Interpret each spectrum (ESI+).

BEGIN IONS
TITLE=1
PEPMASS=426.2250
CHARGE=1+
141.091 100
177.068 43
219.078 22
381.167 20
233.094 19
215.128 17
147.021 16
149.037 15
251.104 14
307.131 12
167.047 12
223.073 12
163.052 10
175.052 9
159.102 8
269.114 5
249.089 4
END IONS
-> Neutral losses: C2H7N to 381.167. Tentative formulas, best first: C18H37NO8P+ (100% of fragment height). It comes off at 65.6 min.

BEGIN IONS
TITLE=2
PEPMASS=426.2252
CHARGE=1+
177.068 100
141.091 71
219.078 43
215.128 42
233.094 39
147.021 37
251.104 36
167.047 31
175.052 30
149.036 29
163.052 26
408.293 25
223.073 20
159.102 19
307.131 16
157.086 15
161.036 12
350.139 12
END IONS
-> Tentative formulas, best first: C18H37NO8P+ (92% of fragment height). It comes off at 66.2 min.

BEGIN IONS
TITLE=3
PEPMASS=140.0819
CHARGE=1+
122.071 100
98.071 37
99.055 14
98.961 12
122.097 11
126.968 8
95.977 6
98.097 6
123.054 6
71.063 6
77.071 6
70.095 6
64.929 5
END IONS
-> Neutral losses: H2O to 122.071, C2H2O to 98.071. Tentative formulas, best first: C6H10N3O+ (48% of fragment height). The first would be C6H9N3O as [M+H]+. Under C6H10N3O+: assigned ions: 122.071 C6H8N3+, 99.055 C4H7N2O+, 98.071 C4H8N3+. It comes off at 65.8 min.

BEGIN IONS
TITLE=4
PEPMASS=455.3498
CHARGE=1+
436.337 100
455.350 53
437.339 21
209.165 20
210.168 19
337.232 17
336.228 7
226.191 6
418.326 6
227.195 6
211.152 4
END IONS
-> Best ion formula, uncertain: C24H45N4O4+. What was isolated is the M+2 isotope of that ion. It comes off at 70.9 min.

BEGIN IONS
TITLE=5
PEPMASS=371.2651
354.239 100 C18H32N3O4+
337.212 30
244.202 12 C12H26N3O2+
336.228 8 C18H30N3O3+
353.255 6 C18H33N4O3+
338.216 4
END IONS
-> Tentatively N'-[6-[(6-amino-6-oxohexanoyl)amino]hexyl]hexanediamide, NC(=O)CCCCC(=O)NCCCCCCNC(=O)CCCCC(N)=O or a related isomer (C18H34N4O4, [M+H]+). It comes off at 66.7 min.
Possible structures for C18H34N4O4 [M+H]+ (probability): N'-[6-[(6-amino-6-oxohexanoyl)amino]hexyl]hexanediamide, NC(=O)CCCCC(=O)NCCCCCCNC(=O)CCCCC(N)=O, p=0.23; none of these, p=0.77

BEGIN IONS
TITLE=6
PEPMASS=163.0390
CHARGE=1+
133.028 100 C8H5O2+
135.044 20 C8H7O2+
163.039 16 precursor
145.065 7
121.101 6
107.086 5
121.065 5
END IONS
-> Composition C9H7O3+; not identified further. A better scan would help confirm this. It comes off at 65.7 min.

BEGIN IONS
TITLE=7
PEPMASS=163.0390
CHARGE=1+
133.028 100 C8H5O2+
107.085 21
135.044 19 C8H7O2+
121.101 19
163.039 17 precursor
145.065 9
135.117 8
136.087 6
66.887 5
79.928 5
60.030 5
58.908 4
93.070 4
80.886 4
END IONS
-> Best ion formula, uncertain: C9H7O3+. The call may need more than this one scan. It comes off at 67.7 min.

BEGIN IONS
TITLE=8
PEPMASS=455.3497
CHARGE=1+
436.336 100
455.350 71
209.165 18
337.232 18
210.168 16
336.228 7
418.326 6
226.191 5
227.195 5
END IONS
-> Best ion formula, uncertain: C24H45N4O4+. What was isolated is the M+2 isotope of that ion. It comes off at 65.5 min.

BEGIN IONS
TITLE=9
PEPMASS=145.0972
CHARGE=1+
128.071 100 C6H10NO2+
100.112 33
128.143 23
117.070 7
74.876 6
127.065 5
98.936 5
94.907 5
141.093 5
93.937 5
92.959 5
54.029 5
81.955 5
END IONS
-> Tentatively Adipamide, NC(=O)CCCCC(N)=O (C6H12N2O2, [M+H]+). It comes off at 70.8 min.
Possible structures for C6H12N2O2 [M+H]+ (probability): Adipamide, NC(=O)CCCCC(N)=O, p=0.63; none of these, p=0.37

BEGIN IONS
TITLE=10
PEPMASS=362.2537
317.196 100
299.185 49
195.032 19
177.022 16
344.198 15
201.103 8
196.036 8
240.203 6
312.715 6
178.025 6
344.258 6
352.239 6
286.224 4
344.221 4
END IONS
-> Neutral losses: C2H7N to 317.196. Tentative formulas, best first: C18H36NO6+ (52% of fragment height). Under C18H36NO6+: fragment formulas: 317.196 C16H29O6+, 299.185 C16H27O5+. It comes off at 68.2 min.

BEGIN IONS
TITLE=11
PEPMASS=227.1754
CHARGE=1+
209.165 100 C12H21N2O+
100.112 11 C6H14N+
227.175 11 precursor
END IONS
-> Ion C12H23N2O2+, likely [M+H]+ of C12H22N2O2; structure open. It comes off at 65.8 min.
Possible structures for C12H22N2O2 [M+H]+ (probability): 1,8-diazacyclotetradecane-2,7-dione, O=C1CCCCC(=O)NCCCCCCN1, p=0.23; none of these, p=0.77

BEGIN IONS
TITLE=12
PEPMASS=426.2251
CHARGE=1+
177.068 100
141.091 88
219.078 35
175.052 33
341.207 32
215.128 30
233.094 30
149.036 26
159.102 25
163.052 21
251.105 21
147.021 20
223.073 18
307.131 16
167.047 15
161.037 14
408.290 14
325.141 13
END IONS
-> Tentative formulas, best first: C18H37NO8P+ (96% of fragment height). It comes off at 65.1 min.

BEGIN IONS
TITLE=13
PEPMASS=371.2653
354.239 100 C18H32N3O4+
337.212 30
244.202 12 C12H26N3O2+
336.228 8 C18H30N3O3+
353.255 6 C18H33N4O3+
338.216 5
END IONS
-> Tentatively N'-[6-[(6-amino-6-oxohexanoyl)amino]hexyl]hexanediamide, NC(=O)CCCCC(=O)NCCCCCCNC(=O)CCCCC(N)=O or a related isomer (C18H34N4O4, [M+H]+). It comes off at 69.3 min.
Possible structures for C18H34N4O4 [M+H]+ (probability): N'-[6-[(6-amino-6-oxohexanoyl)amino]hexyl]hexanediamide, NC(=O)CCCCC(=O)NCCCCCCNC(=O)CCCCC(N)=O, p=0.23; none of these, p=0.77

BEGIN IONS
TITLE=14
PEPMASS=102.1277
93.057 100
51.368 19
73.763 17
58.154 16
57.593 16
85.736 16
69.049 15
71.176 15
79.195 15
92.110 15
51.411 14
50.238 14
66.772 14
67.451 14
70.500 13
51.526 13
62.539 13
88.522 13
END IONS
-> Composition C6H16N+; not identified further. It comes off at 66.4 min.

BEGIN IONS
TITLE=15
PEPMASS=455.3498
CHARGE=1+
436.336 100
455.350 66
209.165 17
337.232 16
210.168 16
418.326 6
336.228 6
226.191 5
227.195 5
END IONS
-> Best ion formula, uncertain: C24H45N4O4+. What was isolated is the M+2 isotope of that ion. It comes off at 69.0 min.

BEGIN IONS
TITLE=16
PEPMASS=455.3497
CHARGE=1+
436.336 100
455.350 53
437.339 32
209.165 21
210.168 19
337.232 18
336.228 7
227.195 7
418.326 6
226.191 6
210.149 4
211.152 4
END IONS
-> Best ion formula, uncertain: C24H45N4O4+. What was isolated is the M+2 isotope of that ion. It comes off at 70.3 min.

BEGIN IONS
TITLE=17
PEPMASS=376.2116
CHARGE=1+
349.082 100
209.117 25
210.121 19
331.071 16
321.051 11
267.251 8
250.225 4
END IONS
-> Composition C21H30NO5+; not identified further. A better scan would help confirm this. Much of the strong signal is not assigned to this ion. It comes off at 68.4 min.

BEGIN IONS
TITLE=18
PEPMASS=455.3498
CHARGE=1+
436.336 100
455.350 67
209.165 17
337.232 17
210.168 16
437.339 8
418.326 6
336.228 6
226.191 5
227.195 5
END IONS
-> Best ion formula, uncertain: C24H45N4O4+. What was isolated is the M+2 isotope of that ion. It comes off at 68.0 min.

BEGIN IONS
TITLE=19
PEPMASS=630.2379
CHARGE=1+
585.181 100 C26H33O15+
251.105 33
511.144 30 C23H27O13+
419.141 29 C14H27O14+
455.118 28 C20H23O12+
345.104 24 C11H21O12+
529.155 22 C23H29O14+
271.068 20 C8H15O10+
325.141 17
243.036 14 C6H11O10+
253.102 14 C20H13+
417.144 14 C21H23NO8+•
335.084 12
343.107 12 C18H17NO6+•
363.070 10 C17H15O9+
381.081 10 C17H17O10+
269.071 10
327.138 9 C23H19O2+
END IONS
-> Best ion formula, uncertain: C28H40NO15+. It comes off at 70.4 min.

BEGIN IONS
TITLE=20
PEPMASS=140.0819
122.071 100 C6H8N3+
98.071 41 C4H8N3+
98.961 20
99.055 13 C4H7N2O+
120.023 12
122.097 9
130.073 7
125.916 7
121.966 7
112.005 7
73.011 7
122.907 7
53.982 6
END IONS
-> Best ion formula, uncertain: C6H10N3O+. The call may need more than this one scan. It comes off at 68.7 min.

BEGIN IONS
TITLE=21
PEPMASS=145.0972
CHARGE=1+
128.071 100 C6H10NO2+
100.112 29
128.143 15
103.956 9
127.075 9
127.087 6 C6H11N2O+
END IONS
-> Tentatively Adipamide, NC(=O)CCCCC(N)=O (C6H12N2O2, [M+H]+). It comes off at 65.7 min.
Possible structures for C6H12N2O2 [M+H]+ (probability): Adipamide, NC(=O)CCCCC(N)=O, p=0.63; none of these, p=0.37

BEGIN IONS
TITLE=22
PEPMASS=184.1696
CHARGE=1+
184.170 100 precursor
156.138 37 C9H18NO+
85.101 22 C6H13+
166.123 8
100.076 6 C5H10NO+
139.123 4
114.055 2
106.037 2
END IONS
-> Ion C11H22NO+, likely [M+H]+ of C11H21NO; structure open. It comes off at 64.7 min.

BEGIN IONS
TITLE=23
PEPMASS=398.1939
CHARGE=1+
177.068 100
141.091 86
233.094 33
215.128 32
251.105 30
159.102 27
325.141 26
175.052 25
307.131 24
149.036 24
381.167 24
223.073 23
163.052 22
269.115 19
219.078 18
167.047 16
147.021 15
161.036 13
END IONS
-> Neutral losses: NH3 to 381.167, C3H9NO2 to 307.131. Tentative formulas, best first: C21H29NNaO5+ (100% of fragment height). It comes off at 65.3 min.

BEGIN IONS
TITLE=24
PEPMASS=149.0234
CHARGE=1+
121.028 100 C7H5O2+
118.991 12
121.101 6
107.086 5
71.898 5
140.829 5
84.061 5
142.107 5
103.859 5
110.848 4
END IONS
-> Best ion formula, uncertain: C8H5O3+. It comes off at 69.8 min.

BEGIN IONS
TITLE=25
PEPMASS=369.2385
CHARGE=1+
337.212 100 C18H29N2O4+
351.069 16
210.149 11 C12H20NO2+
242.175 6 C13H24NO3+
228.159 5 C12H22NO3+
350.066 5
227.175 4 C12H23N2O2+
END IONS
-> Best ion formula, uncertain: C19H33N2O5+. It comes off at 69.2 min.

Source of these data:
Source given for the study: environmental samples
Acquired on: LTQ Orbitrap Velos Pro
Preparation in this study: Filtered stream water, nano-HPLC on in-house C18 column (ACN/water/formic acid gradient), LTQ Orbitrap Velos Pro, positive ESI, data-dependent top 5 CID MS2.
Sample: treatment: DBNPA biocide; material: stream water; time: day 0; setting: East Elk stream; health: hydraulic fracturing unimpacted; microcosm type: abiotic
Project: The impacts of the biocide 2-2-dibromo-3-nitrilopropionamide on microbial community structure and degradation potential in streams impacted by hydraulic fracturing activity
Keywords: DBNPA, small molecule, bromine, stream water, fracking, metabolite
